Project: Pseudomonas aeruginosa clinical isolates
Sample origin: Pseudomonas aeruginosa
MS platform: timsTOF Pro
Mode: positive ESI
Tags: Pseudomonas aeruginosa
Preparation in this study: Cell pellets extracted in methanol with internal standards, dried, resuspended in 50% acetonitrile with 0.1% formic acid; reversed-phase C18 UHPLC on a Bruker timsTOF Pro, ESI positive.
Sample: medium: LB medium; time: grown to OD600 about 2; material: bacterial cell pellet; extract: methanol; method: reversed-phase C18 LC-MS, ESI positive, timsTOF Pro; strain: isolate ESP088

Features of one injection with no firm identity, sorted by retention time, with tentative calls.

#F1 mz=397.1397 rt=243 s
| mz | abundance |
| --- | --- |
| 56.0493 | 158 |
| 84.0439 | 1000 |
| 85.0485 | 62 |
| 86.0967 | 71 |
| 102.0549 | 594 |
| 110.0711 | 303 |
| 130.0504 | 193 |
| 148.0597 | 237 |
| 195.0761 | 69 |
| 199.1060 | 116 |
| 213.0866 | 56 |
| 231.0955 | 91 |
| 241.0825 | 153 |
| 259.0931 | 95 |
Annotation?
By mass alone: 130.0504 C5H8NO3+, 110.0711 C5H8N3+, 102.0549 C4H8NO2+, 86.0967 C5H12N+, 84.0439 C4H6NO+, 56.0493 C3H6N+. Often a marker: 110.0711 (histidine immonium), 84.0439 (glutamate or glutamine fragment); isomers are possible. No formula scored well. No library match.

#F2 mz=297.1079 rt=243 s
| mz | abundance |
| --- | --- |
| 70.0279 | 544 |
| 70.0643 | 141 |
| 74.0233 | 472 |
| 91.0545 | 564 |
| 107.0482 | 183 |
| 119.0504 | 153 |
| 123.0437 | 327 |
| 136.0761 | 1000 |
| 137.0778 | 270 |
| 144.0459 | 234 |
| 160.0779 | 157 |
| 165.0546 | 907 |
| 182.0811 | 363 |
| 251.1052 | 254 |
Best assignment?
[M+H]+ of C13H16N2O6; a weak lead is NC(CC(=O)NC(Cc1ccc(O)cc1)C(=O)O)C(=O)O or something close to it. Estimated probability 0.52.
Chance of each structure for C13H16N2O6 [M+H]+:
NC(CC(=O)NC(Cc1ccc(O)cc1)C(=O)O)C(=O)O, p=41%
Aspartyltyrosine, NC(CC(=O)O)C(=O)NC(Cc1ccc(O)cc1)C(=O)O, p=6%
none of these, p=53%
Peak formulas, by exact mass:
182.0811: C9H12NO3+
165.0546: C9H9O3+
136.0761: C8H10NO+
123.0437: C7H7O2+
107.0482: C7H7O+
91.0545: C7H7+
74.0233: C2H4NO2+
70.0643: C4H8N+
70.0279: C3H4NO+

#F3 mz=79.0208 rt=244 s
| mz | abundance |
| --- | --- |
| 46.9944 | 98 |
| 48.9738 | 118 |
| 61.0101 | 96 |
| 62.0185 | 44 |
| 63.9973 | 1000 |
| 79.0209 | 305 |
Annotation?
[M+H]+ of C2H6OS, probably Dimethyl sulfoxide, C[S+](C)[O-]. Estimated probability 0.78.
Chance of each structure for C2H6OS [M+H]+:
Dimethyl sulfoxide, C[S+](C)[O-], p=78%
none of these, p=22%
Peak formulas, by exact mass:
79.0209: precursor
61.0101: C2H5S+
48.9738: HOS+
46.9944: CH3S+

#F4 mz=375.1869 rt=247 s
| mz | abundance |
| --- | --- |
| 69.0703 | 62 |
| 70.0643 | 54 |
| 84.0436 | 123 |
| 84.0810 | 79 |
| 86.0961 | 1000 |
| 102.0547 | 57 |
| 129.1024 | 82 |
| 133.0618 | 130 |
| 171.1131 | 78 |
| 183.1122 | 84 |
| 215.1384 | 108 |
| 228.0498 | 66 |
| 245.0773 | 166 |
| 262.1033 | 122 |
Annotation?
C15H27N4O7+; most likely C15H26N4O7 as [M+H]+. No structure assigned. Class: Polypeptides. Estimated probability 0.96.
Chance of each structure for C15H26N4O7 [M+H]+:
Leu-Asn-Glu, CC(C)CC(N)C(=O)NC(CC(N)=O)C(=O)NC(CCC(=O)O)C(=O)O, p=27%
Ile-Asn-Glu, CCC(C)C(N)C(=O)NC(CC(N)=O)C(=O)NC(CCC(=O)O)C(=O)O, p=6%
none of these, p=67%
Peak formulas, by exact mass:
262.1033: C9H16N3O6+
245.0773: C9H13N2O6+
228.0498: C9H10NO6+
215.1384: C10H19N2O3+
183.1122: C9H15N2O2+
171.1131: C8H15N2O2+
133.0618: C4H9N2O3+
129.1024: C6H13N2O+
102.0547: C4H8NO2+
86.0961: C5H12N+
84.0810: C5H10N+
84.0436: C4H6NO+
70.0643: C4H8N+
69.0703: C5H9+

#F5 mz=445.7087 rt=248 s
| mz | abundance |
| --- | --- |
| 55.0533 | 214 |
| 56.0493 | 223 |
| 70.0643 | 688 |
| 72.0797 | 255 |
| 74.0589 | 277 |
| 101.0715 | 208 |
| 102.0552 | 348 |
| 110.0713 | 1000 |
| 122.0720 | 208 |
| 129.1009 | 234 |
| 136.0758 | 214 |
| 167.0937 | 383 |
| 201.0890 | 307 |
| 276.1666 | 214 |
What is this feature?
By mass alone: 136.0758 C8H10NO+, 110.0713 C5H8N3+, 102.0552 C4H8NO2+, 101.0715 C4H9N2O+, 56.0493 C3H6N+. Often a marker: 136.0758 (tyrosine immonium), 110.0713 (histidine immonium); isomers are possible. No formula scored well. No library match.

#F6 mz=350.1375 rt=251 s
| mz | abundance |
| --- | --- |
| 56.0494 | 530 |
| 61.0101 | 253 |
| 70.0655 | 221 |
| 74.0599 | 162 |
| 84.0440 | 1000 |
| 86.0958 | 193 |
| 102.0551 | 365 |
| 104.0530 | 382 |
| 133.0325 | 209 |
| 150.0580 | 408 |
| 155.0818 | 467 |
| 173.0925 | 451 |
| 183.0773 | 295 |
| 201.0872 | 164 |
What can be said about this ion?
C13H24N3O6S+; most likely C13H23N3O6S as [M+H]+. No structure assigned. Estimated probability 0.88.
Chance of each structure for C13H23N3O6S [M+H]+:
Glu-Ala-Met, CSCCC(NC(=O)C(C)NC(=O)C(N)CCC(=O)O)C(=O)O, p=14%
Ala-Glu-Met, CSCCC(NC(=O)C(CCC(=O)O)NC(=O)C(C)N)C(=O)O, p=6%
none of these, p=80%
Peak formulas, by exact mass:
201.0872: C8H13N2O4+
183.0773: C8H11N2O3+
173.0925: C7H13N2O3+
155.0818: C7H11N2O2+
150.0580: C5H12NO2S+
133.0325: C5H9O2S+
104.0530: C4H10NS+
102.0551: C4H8NO2+
86.0958: C5H12N+
84.0440: C4H6NO+
74.0599: C3H8NO+
70.0655: C4H8N+
61.0101: C2H5S+
56.0494: C3H6N+

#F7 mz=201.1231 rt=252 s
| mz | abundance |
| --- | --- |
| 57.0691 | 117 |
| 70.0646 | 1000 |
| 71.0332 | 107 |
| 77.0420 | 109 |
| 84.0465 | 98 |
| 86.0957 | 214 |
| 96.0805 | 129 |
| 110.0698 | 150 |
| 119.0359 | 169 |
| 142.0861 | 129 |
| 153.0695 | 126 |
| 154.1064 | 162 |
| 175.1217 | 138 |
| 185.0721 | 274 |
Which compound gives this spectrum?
Best ion formula, uncertain: C9H17N2O3+. Class: Carboxylic acids and derivatives. May be an in-source fragment. Estimated probability 0.82.
Peak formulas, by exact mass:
142.0861: C7H12NO2+
119.0359: C7H5NO+•
96.0805: C6H10N+
86.0957: C5H12N+
70.0646: C4H8N+
57.0691: C4H9+

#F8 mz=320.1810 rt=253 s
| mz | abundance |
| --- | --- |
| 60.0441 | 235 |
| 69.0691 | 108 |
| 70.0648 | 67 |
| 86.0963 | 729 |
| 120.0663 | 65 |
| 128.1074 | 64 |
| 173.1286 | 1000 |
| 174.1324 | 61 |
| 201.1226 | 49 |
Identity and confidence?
C13H26N3O6+; most likely C13H25N3O6 as [M+H]+. No structure assigned. Estimated probability 0.97.
Chance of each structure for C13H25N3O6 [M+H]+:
Ser-Ile-Thr, CCC(C)C(NC(=O)C(N)CO)C(=O)NC(C(=O)O)C(C)O, p=30%
Ser-Leu-Thr, CC(C)CC(NC(=O)C(N)CO)C(=O)NC(C(=O)O)C(C)O, p=7%
none of these, p=63%
Peak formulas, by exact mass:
201.1226: C9H17N2O3+
173.1286: C8H17N2O2+
128.1074: C7H14NO+
120.0663: C4H10NO3+
86.0963: C5H12N+
70.0648: C4H8N+
69.0691: C5H9+
60.0441: C2H6NO+
